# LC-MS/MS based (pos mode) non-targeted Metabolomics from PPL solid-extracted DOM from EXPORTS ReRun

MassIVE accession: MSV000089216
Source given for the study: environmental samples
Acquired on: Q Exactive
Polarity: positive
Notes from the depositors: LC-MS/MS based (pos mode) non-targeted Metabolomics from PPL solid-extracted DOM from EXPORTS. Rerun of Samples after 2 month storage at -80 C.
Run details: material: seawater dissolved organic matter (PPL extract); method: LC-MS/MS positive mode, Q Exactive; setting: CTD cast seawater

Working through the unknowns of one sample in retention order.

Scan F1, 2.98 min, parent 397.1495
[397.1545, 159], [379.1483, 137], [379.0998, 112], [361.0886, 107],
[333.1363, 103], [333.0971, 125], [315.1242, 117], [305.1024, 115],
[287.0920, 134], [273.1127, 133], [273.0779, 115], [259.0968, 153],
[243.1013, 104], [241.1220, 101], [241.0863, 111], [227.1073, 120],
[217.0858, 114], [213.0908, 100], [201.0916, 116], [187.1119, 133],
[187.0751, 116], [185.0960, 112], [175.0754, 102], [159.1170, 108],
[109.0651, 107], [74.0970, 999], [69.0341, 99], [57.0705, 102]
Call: C19H25O9+; most likely C19H24O9 as [M+H]+. No structure assigned. Estimated probability 0.92.
Assigned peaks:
  57.0705 = C4H9+
  69.0341 = C4H5O+
  109.0651 = C7H9O+
  159.1170 = C12H15+
  175.0754 = C11H11O2+
  185.0960 = C13H13O+
  187.0751 = C12H11O2+
  187.1119 = C13H15O+
  201.0916 = C13H13O2+
  213.0908 = C14H13O2+
  217.0858 = C13H13O3+
  227.1073 = C15H15O2+
  259.0968 = C15H15O4+
  273.1127 = C16H17O4+
  287.0920 = C16H15O5+
  305.1024 = C16H17O6+
  315.1242 = C18H19O5+
  333.0971 = C17H17O7+
  397.1545 = C19H25O9+ precursor

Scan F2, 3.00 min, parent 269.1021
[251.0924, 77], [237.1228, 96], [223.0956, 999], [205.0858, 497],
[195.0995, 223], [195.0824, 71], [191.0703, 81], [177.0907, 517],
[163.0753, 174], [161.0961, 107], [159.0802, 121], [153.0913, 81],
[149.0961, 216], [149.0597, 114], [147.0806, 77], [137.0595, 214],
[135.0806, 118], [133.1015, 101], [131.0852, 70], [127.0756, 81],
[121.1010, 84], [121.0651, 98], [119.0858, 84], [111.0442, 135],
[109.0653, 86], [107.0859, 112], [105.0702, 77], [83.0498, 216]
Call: C13H17O6+; most likely C13H16O6 as [M+H]+. No structure assigned. Estimated probability 0.85.
Assigned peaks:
  83.0498 = C5H7O+
  105.0702 = C8H9+
  107.0859 = C8H11+
  109.0653 = C7H9O+
  111.0442 = C6H7O2+
  119.0858 = C9H11+
  121.0651 = C8H9O+
  121.1010 = C9H13+
  127.0756 = C7H11O2+
  131.0852 = C10H11+
  133.1015 = C10H13+
  135.0806 = C9H11O+
  137.0595 = C8H9O2+
  147.0806 = C10H11O+
  149.0597 = C9H9O2+
  149.0961 = C10H13O+
  153.0913 = C9H13O2+
  159.0802 = C11H11O+
  161.0961 = C11H13O+
  163.0753 = C10H11O2+
  177.0907 = C11H13O2+
  191.0703 = C11H11O3+
  205.0858 = C12H13O3+
  251.0924 = C13H15O5+

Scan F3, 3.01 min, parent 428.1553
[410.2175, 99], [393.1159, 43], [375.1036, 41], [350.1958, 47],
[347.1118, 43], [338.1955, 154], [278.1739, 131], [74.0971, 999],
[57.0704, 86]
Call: Ion formula probably C19H26NO10+. This ion alone may not settle the call. Estimated probability 0.82.
Assigned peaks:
  57.0704 = C4H9+

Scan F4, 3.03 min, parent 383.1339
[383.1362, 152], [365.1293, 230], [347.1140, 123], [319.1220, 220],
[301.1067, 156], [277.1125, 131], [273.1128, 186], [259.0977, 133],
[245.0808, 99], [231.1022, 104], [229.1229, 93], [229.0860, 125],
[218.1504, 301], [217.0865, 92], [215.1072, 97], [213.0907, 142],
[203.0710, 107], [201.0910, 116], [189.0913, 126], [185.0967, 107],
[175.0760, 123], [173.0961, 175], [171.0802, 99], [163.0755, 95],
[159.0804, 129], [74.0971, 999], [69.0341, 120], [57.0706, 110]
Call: C18H23O9+; most likely C18H22O9 as [M+H]+. No structure assigned.

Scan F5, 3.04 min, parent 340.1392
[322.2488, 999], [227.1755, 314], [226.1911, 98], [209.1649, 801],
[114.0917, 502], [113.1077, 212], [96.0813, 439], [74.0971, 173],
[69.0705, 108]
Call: Ion formula C16H22NO7+; adduct and structure open. A better scan would help confirm this. Much of the strong signal is not assigned to this ion.

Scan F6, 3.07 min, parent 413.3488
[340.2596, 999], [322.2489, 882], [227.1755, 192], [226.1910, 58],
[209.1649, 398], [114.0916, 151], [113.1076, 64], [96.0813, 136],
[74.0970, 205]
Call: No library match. Candidate ion formulas, none certain: C22H45N4O3+ 0.32. By mass alone: 114.0916 C6H12NO+, 113.1076 C6H13N2+, 96.0813 C6H10N+, 74.0970 C4H12N+.

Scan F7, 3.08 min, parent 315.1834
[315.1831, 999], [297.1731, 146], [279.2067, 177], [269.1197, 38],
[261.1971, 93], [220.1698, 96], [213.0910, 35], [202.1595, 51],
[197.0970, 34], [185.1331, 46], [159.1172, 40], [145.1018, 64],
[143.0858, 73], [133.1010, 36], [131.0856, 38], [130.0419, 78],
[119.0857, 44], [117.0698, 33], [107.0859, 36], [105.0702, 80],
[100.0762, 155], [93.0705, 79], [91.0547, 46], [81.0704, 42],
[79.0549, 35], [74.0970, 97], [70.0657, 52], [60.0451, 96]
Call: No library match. Candidate ion formulas, none certain: C16H28ClN2O2+ 0.17. Losses from the precursor: H2O to 297.1731, HCl to 279.2067. By mass alone: 159.1172 C12H15+, 145.1018 C11H13+, 143.0858 C11H11+, 131.0856 C10H11+, 119.0857 C9H11+, 117.0698 C9H9+, 107.0859 C8H11+, 105.0702 C8H9+, 100.0762 C5H10NO+, 93.0705 C7H9+, 91.0547 C7H7+, 81.0704 C6H9+, 79.0549 C6H7+, 74.0970 C4H12N+, 70.0657 C4H8N+. Possible markers: 91.0547 (benzyl or tropylium), 70.0657 (proline immonium).

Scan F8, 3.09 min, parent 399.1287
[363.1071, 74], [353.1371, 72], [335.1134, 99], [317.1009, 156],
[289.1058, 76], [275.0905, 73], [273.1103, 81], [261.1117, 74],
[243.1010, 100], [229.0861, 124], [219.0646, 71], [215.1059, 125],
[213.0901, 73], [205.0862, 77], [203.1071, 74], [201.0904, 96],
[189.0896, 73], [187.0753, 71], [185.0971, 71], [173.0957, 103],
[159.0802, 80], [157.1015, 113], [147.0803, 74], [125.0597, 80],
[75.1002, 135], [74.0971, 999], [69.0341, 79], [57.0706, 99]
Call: Ion formula probably C18H23O10+. A better scan would help confirm this. Much of the strong signal is not assigned to this ion.

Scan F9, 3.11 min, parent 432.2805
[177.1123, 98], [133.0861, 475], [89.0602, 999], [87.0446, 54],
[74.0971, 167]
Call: [M+NH4]+ of C18H38O10, probably Nonaethylene glycol, OCCOCCOCCOCCOCCOCCOCCOCCOCCO. Class: Organooxygen compounds. Estimated probability 0.86.
Ranked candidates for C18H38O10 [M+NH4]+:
  Nonaethylene glycol, OCCOCCOCCOCCOCCOCCOCCOCCOCCO 0.86
  none of these 0.14
Assigned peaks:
  87.0446 = C4H7O2+
  89.0602 = C4H9O2+ (*CCOCCO)
  133.0861 = C6H13O3+ (*CCOCCOCCO)
  177.1123 = C8H17O4+ (*CCOCCOCCOCCO)

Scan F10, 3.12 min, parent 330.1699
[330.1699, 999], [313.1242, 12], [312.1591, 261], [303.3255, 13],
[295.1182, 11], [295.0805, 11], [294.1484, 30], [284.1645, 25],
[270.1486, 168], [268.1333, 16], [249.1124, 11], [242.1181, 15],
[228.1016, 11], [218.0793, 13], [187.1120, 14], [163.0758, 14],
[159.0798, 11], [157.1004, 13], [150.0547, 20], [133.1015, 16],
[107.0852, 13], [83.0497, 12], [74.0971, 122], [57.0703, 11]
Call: Ion formula C19H24NO4+; adduct and structure open.

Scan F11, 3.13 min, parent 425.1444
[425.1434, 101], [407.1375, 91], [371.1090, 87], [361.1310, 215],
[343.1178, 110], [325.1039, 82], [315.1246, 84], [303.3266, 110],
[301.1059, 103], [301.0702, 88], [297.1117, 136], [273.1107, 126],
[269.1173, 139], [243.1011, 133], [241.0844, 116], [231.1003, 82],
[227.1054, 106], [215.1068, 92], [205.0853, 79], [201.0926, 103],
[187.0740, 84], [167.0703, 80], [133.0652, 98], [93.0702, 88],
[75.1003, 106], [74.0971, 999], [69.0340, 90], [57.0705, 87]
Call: Ion formula probably C20H25O10+.

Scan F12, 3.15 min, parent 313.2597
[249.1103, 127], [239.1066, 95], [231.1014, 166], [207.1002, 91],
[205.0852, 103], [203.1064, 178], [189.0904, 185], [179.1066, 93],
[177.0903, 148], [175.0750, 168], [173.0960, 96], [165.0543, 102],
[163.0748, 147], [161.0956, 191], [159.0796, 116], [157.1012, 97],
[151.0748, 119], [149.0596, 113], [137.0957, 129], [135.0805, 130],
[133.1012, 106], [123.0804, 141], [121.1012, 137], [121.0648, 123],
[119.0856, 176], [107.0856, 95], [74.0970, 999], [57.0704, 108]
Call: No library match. Candidate ion formulas, none certain: C16H33N4O2+ 0.18. By mass alone: 133.1012 C10H13+, 121.1012 C9H13+, 119.0856 C9H11+, 107.0856 C8H11+, 74.0970 C4H12N+, 57.0704 C4H9+.

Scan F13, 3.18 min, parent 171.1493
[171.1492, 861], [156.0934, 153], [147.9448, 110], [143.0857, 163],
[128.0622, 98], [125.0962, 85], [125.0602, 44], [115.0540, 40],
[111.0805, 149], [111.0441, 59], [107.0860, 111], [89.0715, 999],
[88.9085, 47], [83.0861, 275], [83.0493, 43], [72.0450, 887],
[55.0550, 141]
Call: C9H19N2O+; most likely C9H18N2O as [M+H]+. No structure assigned. Estimated probability 0.87.
Ranked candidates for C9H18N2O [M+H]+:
  3-Cyclohexyl-1,1-dimethylurea, CN(C)C(=O)NC1CCCCC1 0.47
  none of these 0.53
Assigned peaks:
  55.0550 = C4H7+
  72.0450 = C3H6NO+
  83.0493 = C5H7O+
  83.0861 = C6H11+
  89.0715 = C3H9N2O+
  107.0860 = C8H11+
  111.0805 = C7H11O+
  125.0962 = C8H13O+
  171.1492 = C9H19N2O+ precursor

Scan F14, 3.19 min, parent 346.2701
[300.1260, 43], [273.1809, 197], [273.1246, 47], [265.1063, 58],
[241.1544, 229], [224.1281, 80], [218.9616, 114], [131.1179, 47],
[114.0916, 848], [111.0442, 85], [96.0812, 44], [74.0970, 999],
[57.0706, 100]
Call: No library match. Candidate ion formulas, none certain: C17H36N3O4+ 0.44. By mass alone: 114.0916 C6H12NO+, 111.0442 C6H7O2+, 74.0970 C4H12N+.

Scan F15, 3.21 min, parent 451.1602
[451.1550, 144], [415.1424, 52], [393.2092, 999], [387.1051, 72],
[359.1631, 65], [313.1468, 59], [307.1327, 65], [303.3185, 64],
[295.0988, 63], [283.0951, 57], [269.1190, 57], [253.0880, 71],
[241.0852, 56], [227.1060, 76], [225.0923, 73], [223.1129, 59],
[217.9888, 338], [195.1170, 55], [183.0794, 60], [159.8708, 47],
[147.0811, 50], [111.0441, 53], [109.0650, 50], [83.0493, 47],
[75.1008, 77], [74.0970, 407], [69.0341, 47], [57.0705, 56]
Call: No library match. Formula: undetermined. By mass alone: 111.0441 C6H7O2+, 109.0650 C7H9O+, 74.0970 C4H12N+, 57.0705 C4H9+.

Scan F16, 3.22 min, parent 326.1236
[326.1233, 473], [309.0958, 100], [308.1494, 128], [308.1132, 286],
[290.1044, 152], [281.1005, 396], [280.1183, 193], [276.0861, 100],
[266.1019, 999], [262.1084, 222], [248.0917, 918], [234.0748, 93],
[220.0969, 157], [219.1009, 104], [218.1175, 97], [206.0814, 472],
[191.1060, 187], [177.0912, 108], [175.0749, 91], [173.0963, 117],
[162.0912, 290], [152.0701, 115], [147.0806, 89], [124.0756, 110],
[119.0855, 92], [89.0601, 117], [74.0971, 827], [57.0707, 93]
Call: C15H20NO7+; most likely C15H19NO7 as [M+H]+. No structure assigned. Estimated probability 0.85.
Assigned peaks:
  57.0707 = C4H9+
  74.0971 = C4H12N+
  89.0601 = C4H9O2+
  119.0855 = C9H11+
  124.0756 = C7H10NO+
  147.0806 = C10H11O+
  152.0701 = C8H10NO2+
  162.0912 = C10H12NO+
  173.0963 = C12H13O+
  175.0749 = C11H11O2+
  177.0912 = C11H13O2+
  206.0814 = C11H12NO3+
  218.1175 = C13H16NO2+
  220.0969 = C12H14NO3+
  248.0917 = C13H14NO4+
  262.1084 = C14H16NO4+
  280.1183 = C14H18NO5+
  308.1132 = C15H18NO6+
  326.1233 = C15H20NO7+ precursor

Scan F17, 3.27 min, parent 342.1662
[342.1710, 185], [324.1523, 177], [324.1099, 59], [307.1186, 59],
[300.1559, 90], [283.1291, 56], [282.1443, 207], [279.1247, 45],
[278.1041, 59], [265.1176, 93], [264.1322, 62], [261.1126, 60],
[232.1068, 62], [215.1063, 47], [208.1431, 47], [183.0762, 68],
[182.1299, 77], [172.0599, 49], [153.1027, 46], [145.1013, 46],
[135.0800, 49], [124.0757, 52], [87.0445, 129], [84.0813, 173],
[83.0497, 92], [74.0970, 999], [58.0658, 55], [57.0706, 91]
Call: Ion formula probably C15H24N3O6+. A better scan would help confirm this. Estimated probability 0.77.
Assigned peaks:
  57.0706 = C4H9+
  58.0658 = C3H8N+
  74.0970 = C4H12N+
  83.0497 = C5H7O+
  84.0813 = C5H10N+
  87.0445 = C4H7O2+
  124.0757 = C7H10NO+
  135.0800 = C9H11O+
  145.1013 = C11H13+
  153.1027 = C8H13N2O+
  172.0599 = C7H10NO4+
  182.1299 = C9H16N3O+
  183.0762 = C8H11N2O3+
  278.1041 = C14H16NO5+
  283.1291 = C13H19N2O5+
  300.1559 = C13H22N3O5+
  342.1710 = C15H24N3O6+ precursor

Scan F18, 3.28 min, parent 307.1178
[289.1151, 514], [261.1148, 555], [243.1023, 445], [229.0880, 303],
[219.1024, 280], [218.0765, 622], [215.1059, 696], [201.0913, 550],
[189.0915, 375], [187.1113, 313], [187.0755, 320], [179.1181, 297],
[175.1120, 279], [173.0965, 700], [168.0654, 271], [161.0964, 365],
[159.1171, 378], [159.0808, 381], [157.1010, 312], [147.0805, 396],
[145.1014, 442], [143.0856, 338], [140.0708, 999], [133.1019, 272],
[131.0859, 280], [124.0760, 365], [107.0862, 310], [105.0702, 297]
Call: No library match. Formula: undetermined. Losses from the precursor: CH2O2 + H2O to 243.1023, C6H8O6 to 131.0859. By mass alone: 159.1171 C12H15+, 147.0805 C10H11O+, 145.1014 C11H13+, 143.0856 C11H11+, 140.0708 C7H10NO2+, 133.1019 C10H13+, 131.0859 C10H11+, 124.0760 C7H10NO+, 107.0862 C8H11+, 105.0702 C8H9+.

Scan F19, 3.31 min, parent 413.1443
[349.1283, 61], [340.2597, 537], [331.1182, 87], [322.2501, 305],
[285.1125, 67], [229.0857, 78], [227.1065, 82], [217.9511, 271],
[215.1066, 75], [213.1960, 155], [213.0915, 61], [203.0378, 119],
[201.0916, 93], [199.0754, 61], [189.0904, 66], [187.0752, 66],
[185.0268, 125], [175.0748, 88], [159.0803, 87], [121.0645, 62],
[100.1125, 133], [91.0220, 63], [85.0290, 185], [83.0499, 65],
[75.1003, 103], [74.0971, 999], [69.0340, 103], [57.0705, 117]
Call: C19H25O10+; most likely C19H24O10 as [M+H]+. No structure assigned. Much of the strong signal is not assigned to this ion.
